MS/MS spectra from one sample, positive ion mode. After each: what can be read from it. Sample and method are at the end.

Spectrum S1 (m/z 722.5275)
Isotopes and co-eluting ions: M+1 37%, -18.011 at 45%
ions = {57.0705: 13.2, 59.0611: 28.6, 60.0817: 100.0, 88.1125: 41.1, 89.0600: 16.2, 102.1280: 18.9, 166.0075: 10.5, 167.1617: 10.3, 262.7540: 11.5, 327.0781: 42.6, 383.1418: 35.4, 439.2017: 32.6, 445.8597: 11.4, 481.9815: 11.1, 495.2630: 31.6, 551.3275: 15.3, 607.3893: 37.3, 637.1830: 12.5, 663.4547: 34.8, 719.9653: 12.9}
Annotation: Neutral losses: C3H9N to 663.4547. Fragments with one fitting formula: 102.1280 C6H16N+, 89.0600 C4H9O2+, 88.1125 C5H14N+, 60.0817 C3H10N+, 59.0611 C2H7N2+, 57.0705 C4H9+. Possible markers: 89.0600 (polyethylene glycol unit). Eluted at 17.5 min. Energy setting: 40.

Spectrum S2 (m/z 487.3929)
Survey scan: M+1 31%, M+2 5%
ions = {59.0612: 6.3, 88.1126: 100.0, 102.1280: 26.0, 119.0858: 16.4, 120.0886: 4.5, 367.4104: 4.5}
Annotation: Fragments with one fitting formula: 119.0858 C9H11+, 102.1280 C6H16N+, 88.1126 C5H14N+, 59.0612 C2H7N2+. Eluted at 17.6 min. Energy setting: 40.

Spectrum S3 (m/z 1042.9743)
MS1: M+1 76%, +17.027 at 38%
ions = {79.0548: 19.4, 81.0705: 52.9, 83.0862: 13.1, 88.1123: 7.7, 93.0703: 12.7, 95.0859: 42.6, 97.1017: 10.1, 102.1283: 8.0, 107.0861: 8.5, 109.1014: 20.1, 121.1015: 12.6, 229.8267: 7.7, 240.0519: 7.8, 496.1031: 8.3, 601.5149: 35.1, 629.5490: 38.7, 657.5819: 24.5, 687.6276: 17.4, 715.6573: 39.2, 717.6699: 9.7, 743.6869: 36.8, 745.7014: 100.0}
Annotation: The ion is C67H128NO6+. Likely class: Glycerolipids. (p = 0.98). Eluted at 17.6 min. Energy setting: 40.
Peak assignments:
  m/z 79.0548 C6H7+
  m/z 81.0705 C6H9+
  m/z 83.0862 C6H11+
  m/z 93.0703 C7H9+
  m/z 95.0859 C7H11+
  m/z 97.1017 C7H13+
  m/z 107.0861 C8H11+
  m/z 109.1014 C8H13+
  m/z 121.1015 C9H13+
  m/z 629.5490 C41H73O4+
  m/z 657.5819 C43H77O4+
  m/z 687.6276 C45H83O4+

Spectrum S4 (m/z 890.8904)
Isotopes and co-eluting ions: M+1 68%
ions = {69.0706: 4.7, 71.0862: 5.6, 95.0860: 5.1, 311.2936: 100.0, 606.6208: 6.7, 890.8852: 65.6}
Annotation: Fragments with one fitting formula: 95.0860 C7H11+, 71.0862 C5H11+. Eluted at 17.6 min. Energy setting: 40.

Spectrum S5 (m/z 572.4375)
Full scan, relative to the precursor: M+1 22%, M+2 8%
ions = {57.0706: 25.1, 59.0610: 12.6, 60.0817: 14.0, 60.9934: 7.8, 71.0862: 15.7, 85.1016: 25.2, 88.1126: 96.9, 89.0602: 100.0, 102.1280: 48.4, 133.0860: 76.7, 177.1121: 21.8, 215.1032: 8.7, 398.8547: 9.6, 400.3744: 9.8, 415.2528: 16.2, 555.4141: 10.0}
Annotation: The ion is C28H62NO10+. Likely class: Organooxygen compounds. A better scan would help confirm this. (p = 0.98). Eluted at 17.6 min. Energy setting: 40.
Peak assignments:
  m/z 57.0706 C4H9+
  m/z 71.0862 C5H11+
  m/z 85.1016 C6H13+
  m/z 89.0602 C4H9O2+
  m/z 133.0860 C6H13O3+
  m/z 177.1121 C8H17O4+
  m/z 415.2528 C18H39O10+
  m/z 555.4141 C28H59O10+

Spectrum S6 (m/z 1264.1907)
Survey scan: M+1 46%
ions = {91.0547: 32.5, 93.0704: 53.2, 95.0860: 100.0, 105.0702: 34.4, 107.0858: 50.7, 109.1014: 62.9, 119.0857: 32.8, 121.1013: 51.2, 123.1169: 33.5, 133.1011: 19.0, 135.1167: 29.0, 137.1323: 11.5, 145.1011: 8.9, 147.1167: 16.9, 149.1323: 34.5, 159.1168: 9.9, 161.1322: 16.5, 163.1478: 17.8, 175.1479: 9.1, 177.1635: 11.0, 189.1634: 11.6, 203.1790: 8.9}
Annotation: Fragments with one fitting formula: 163.1478 C12H19+, 161.1322 C12H17+, 159.1168 C12H15+, 149.1323 C11H17+, 147.1167 C11H15+, 145.1011 C11H13+, 137.1323 C10H17+, 135.1167 C10H15+, 133.1011 C10H13+, 123.1169 C9H15+, 121.1013 C9H13+, 119.0857 C9H11+, 109.1014 C8H13+, 107.0858 C8H11+, 105.0702 C8H9+, 95.0860 C7H11+, 93.0704 C7H9+, 91.0547 C7H7+. Possible markers: 91.0547 (benzyl or tropylium). Eluted at 17.7 min. Energy setting: 40.

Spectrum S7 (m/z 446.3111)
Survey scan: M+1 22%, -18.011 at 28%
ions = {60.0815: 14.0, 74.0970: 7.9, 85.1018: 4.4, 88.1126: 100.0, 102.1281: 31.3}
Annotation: Formula candidates: C23H44NO7+ 0.81. Under C23H44NO7+: peaks explained: 102.1281 C6H16N+, 88.1126 C5H14N+, 85.1018 C6H13+, 74.0970 C4H12N+, 60.0815 C3H10N+. Eluted at 17.7 min. Energy setting: 40.

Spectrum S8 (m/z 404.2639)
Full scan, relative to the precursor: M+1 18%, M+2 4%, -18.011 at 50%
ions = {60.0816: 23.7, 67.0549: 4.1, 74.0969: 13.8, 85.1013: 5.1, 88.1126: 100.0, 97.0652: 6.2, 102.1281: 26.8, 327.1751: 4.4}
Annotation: Formula candidates: C20H38NO7+ 0.89. Under C20H38NO7+: main product ions: 97.0652 C6H9O+, 85.1013 C6H13+, 67.0549 C5H7+. Eluted at 17.7 min. Energy setting: 40.

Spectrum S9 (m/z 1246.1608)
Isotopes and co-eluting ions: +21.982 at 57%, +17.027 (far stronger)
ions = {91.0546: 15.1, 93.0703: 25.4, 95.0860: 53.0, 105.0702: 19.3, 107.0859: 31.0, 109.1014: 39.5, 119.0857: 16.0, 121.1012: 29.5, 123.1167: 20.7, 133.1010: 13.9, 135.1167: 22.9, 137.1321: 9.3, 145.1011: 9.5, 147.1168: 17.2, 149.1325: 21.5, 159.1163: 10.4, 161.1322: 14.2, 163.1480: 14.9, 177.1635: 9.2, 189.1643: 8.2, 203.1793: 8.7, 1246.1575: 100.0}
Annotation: C90H149O+; most likely C90H148O as [M+H]+. No structure assigned. (p = 0.80). Eluted at 17.7 min. Energy setting: 40.
Possible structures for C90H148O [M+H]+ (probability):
  Dolichol-18, CC(C)=CCCC(C)=CCCC(C)=CCCC(C)=CCCC(C)=CCCC(C)=CCCC(C)=CCCC(C)=CCCC(C)=CCCC(C)=CCCC(C)=CCCC(C)=CCCC(C)=CCCC(C)=CCCC(C)=CCCC(C)=CCCC(C)=CCCC(C)CCO, p=0.47
  not listed, p=0.53
Peak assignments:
  m/z 91.0546 C7H7+
  m/z 93.0703 C7H9+
  m/z 95.0860 C7H11+
  m/z 105.0702 C8H9+
  m/z 107.0859 C8H11+
  m/z 109.1014 C8H13+
  m/z 119.0857 C9H11+
  m/z 121.1012 C9H13+
  m/z 123.1167 C9H15+
  m/z 133.1010 C10H13+
  m/z 135.1167 C10H15+
  m/z 137.1321 C10H17+
  m/z 145.1011 C11H13+
  m/z 147.1168 C11H15+
  m/z 149.1325 C11H17+
  m/z 161.1322 C12H17+
  m/z 163.1480 C12H19+
  m/z 177.1635 C13H21+
  m/z 189.1643 C14H21+
  m/z 203.1793 C15H23+
  m/z 1246.1575 C90H149O+ precursor

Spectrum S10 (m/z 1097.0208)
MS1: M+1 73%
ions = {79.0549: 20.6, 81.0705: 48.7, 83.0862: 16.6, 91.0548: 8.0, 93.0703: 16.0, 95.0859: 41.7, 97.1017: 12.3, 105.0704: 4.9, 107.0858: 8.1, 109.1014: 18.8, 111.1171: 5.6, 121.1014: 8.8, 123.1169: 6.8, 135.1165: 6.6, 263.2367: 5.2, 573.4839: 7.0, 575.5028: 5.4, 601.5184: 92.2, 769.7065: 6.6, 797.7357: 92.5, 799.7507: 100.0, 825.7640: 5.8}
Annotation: The ion is C71H134NO6+. Eluted at 17.7 min. Energy setting: 40.

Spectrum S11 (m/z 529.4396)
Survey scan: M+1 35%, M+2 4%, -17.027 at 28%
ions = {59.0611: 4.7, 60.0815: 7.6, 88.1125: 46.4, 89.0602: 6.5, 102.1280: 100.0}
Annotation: Formula candidates: C30H61N2O3S+ 0.44. Fragments with one fitting formula: 102.1280 C6H16N+, 89.0602 C4H9O2+, 88.1125 C5H14N+, 60.0815 C3H10N+. Eluted at 17.7 min. Energy setting: 40.

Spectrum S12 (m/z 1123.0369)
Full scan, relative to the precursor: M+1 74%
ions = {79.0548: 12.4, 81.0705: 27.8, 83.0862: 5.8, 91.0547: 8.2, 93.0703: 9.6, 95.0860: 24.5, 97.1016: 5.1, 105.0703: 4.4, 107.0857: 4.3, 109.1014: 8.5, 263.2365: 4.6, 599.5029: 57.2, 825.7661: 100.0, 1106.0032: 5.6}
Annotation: The ion is C73H136NO6+. Eluted at 17.7 min. Energy setting: 40.

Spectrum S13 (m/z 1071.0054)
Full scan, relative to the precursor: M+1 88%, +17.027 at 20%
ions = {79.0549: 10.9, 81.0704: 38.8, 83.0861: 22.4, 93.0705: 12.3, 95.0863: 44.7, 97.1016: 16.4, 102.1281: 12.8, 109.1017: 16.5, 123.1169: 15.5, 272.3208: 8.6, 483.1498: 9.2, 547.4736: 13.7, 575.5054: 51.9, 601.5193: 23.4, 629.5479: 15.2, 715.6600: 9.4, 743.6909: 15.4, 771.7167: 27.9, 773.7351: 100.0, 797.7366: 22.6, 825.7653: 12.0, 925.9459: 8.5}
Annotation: The ion is C69H132NO6+. Likely class: Glycerolipids. A better scan would help confirm this. (p = 0.98). Eluted at 17.7 min. Energy setting: 40.
Peak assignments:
  m/z 79.0549 C6H7+
  m/z 81.0704 C6H9+
  m/z 83.0861 C6H11+
  m/z 93.0705 C7H9+
  m/z 95.0863 C7H11+
  m/z 97.1016 C7H13+
  m/z 109.1017 C8H13+
  m/z 123.1169 C9H15+
  m/z 601.5193 C39H69O4+
  m/z 715.6600 C47H87O4+
  m/z 743.6909 C49H91O4+
  m/z 771.7167 C50H93NO4+•
  m/z 797.7366 C53H97O4+
  m/z 925.9459 C67H121+

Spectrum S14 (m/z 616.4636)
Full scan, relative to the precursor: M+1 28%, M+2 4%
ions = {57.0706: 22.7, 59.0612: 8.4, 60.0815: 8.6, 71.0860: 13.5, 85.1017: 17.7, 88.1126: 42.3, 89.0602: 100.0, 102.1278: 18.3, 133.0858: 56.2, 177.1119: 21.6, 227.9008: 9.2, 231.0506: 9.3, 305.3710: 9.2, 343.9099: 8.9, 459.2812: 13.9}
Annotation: Ion formula probably C30H66NO11+. (p = 0.77). Eluted at 17.8 min. Energy setting: 40.
Peak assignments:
  m/z 57.0706 C4H9+
  m/z 71.0860 C5H11+
  m/z 85.1017 C6H13+
  m/z 89.0602 C4H9O2+
  m/z 133.0858 C6H13O3+
  m/z 177.1119 C8H17O4+
  m/z 231.0506 C9H11O7+
  m/z 459.2812 C20H43O11+

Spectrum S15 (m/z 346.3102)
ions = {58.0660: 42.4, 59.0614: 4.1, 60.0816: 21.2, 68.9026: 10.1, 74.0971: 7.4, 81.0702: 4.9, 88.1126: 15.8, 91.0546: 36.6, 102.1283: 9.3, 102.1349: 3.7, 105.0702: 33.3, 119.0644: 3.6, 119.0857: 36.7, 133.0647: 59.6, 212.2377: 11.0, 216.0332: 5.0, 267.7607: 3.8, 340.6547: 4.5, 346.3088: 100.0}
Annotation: Formula candidates: C23H40NO+ 0.94. If right, neutral C23H39NO, [M+H]+. Under C23H40NO+: main product ions: 212.2377 C14H30N+, 133.0647 C9H9O+, 119.0857 C9H11+, 105.0702 C8H9+, 102.1283 C6H16N+, 91.0546 C7H7+, 88.1126 C5H14N+, 81.0702 C6H9+, 74.0971 C4H12N+, 60.0816 C3H10N+, 58.0660 C3H8N+. The spectrum may be mixed. Eluted at 17.8 min. Energy setting: 40.

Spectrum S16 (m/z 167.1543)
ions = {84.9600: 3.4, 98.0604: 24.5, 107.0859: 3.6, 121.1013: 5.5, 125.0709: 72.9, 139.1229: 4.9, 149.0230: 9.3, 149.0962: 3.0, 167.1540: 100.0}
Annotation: Ion formula probably C10H19N2+. This ion alone may not settle the call. The spectrum may be mixed. Eluted at 17.8 min. Energy setting: 40.

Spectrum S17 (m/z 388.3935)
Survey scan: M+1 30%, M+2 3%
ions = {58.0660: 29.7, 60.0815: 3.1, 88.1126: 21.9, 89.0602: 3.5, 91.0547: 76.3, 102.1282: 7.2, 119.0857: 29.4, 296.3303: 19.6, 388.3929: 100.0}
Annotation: [M]+ of C27H50N; probably N-Benzyldimethylstearyl ammonium, CCCCCCCCCCCCCCCCCC[N+](C)(C)Cc1ccccc1 or a near isomer. Likely class: Benzene and substituted derivatives. (p = 0.80). Eluted at 17.9 min. Energy setting: 40.
Possible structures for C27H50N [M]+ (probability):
  N-Benzyldimethylstearyl ammonium, CCCCCCCCCCCCCCCCCC[N+](C)(C)Cc1ccccc1, p=0.80
  hexadecyl-dimethyl-(1-phenylpropan-2-yl)azanium, CCCCCCCCCCCCCCCC[N+](C)(C)C(C)Cc1ccccc1, p=0.12
  not listed, p=0.08
Peak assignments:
  m/z 58.0660 C3H8N+
  m/z 60.0815 C3H10N+
  m/z 88.1126 C5H14N+
  m/z 91.0547 C7H7+
  m/z 102.1282 C6H16N+
  m/z 119.0857 C9H11+
  m/z 388.3929 C27H50N+ precursor

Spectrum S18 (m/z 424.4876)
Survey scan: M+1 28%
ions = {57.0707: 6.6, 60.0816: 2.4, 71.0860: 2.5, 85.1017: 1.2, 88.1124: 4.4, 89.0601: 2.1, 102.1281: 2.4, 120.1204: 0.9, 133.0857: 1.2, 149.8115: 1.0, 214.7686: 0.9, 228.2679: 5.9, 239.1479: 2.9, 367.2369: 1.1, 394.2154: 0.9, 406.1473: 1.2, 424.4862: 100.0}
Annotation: Ion formula probably C29H62N+. Likely class: Organonitrogen compounds. A better scan would help confirm this. (p = 0.75). Eluted at 17.9 min. Energy setting: 40.
Peak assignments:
  m/z 57.0707 C4H9+
  m/z 60.0816 C3H10N+
  m/z 71.0860 C5H11+
  m/z 85.1017 C6H13+
  m/z 88.1124 C5H14N+
  m/z 102.1281 C6H16N+
  m/z 424.4862 C29H62N+ precursor

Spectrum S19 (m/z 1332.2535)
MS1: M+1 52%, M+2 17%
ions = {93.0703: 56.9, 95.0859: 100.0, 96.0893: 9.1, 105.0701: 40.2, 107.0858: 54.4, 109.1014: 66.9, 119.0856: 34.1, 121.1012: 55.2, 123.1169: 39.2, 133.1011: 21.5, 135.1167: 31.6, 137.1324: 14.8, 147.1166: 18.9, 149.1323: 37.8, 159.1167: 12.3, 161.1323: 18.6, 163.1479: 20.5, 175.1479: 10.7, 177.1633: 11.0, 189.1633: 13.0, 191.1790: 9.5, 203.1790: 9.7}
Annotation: Fragments with one fitting formula: 163.1479 C12H19+, 161.1323 C12H17+, 159.1167 C12H15+, 149.1323 C11H17+, 147.1166 C11H15+, 137.1324 C10H17+, 135.1167 C10H15+, 133.1011 C10H13+, 123.1169 C9H15+, 121.1012 C9H13+, 119.0856 C9H11+, 109.1014 C8H13+, 107.0858 C8H11+, 105.0701 C8H9+, 95.0859 C7H11+, 93.0703 C7H9+. Eluted at 17.9 min. Energy setting: 40.

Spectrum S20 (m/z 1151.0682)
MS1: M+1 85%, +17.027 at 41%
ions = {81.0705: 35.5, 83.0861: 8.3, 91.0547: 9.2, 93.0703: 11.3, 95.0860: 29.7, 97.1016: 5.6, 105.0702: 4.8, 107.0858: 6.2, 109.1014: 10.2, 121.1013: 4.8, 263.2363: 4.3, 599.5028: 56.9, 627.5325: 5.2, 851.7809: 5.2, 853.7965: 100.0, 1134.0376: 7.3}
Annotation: Ion formula probably C75H140NO6+. Eluted at 17.9 min. Energy setting: 40.

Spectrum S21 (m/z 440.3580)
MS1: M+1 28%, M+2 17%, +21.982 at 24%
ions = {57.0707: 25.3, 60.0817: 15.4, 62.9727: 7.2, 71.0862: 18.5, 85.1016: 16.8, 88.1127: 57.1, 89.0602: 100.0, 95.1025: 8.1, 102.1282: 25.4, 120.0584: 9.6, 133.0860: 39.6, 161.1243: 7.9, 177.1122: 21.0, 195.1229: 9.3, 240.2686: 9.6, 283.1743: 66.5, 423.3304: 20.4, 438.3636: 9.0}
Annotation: Ion formula probably C22H50NO7+. Likely class: Organooxygen compounds. (p = 0.87). Eluted at 17.9 min. Energy setting: 40.
Peak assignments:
  m/z 57.0707 C4H9+
  m/z 71.0862 C5H11+
  m/z 85.1016 C6H13+
  m/z 89.0602 C4H9O2+
  m/z 133.0860 C6H13O3+
  m/z 177.1122 C8H17O4+
  m/z 195.1229 C8H19O5+
  m/z 240.2686 C16H34N+

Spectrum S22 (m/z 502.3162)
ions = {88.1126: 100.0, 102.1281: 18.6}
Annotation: Ion formula probably C29H44NO6+. The call may need more than this one scan. (p = 0.60) The spectrum may be mixed. Eluted at 17.9 min. Energy setting: 40.

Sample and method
Organism or sample type: Mus musculus
MS platform: Thermo Q Exactive Plus Orbitrap
Genotype: Fgf21 floxed control (wild type)
Time: 2 weeks post-surgery
Material: heart
Method: positive ion mode, reversed phase C18
Treatment: sham surgery (control)
Sample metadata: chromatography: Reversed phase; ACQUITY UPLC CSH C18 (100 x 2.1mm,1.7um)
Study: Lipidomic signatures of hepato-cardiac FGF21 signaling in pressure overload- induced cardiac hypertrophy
